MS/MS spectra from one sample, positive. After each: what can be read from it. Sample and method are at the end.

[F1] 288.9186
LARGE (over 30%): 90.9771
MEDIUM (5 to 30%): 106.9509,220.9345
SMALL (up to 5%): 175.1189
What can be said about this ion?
Reads as inorganic or metal-containing ion. (p = 0.80). Eluted at 51 s.

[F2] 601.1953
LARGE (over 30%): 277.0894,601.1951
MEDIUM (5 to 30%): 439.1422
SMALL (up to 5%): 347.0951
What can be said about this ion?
[M+Na]+ of C21H38O18; a weak lead is OCC(O)COC1OC(CO)C(O)C(OC2OC(CO)C(OC3OC(CO)C(O)C(O)C3O)C(O)C2O)C1O or something close to it. Class: Glycerolipids. (p = 0.51). Eluted at 54 s.
Assigned peaks: 277.0894: C9H18NaO8+; 347.0951: C12H20NaO10+; 601.1951: C21H38NaO18+ (precursor)

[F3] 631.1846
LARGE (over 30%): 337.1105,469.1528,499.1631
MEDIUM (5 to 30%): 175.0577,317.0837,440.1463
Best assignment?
Ion formula probably C25H36NaO17+. Eluted at 54 s.

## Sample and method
Organism: Nostoc sp. PCC 7120
Mass spectrometer: Q Exactive HF
Method: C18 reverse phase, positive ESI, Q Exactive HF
Material: cell pellet
Extract: methanol-water (4:1)
Data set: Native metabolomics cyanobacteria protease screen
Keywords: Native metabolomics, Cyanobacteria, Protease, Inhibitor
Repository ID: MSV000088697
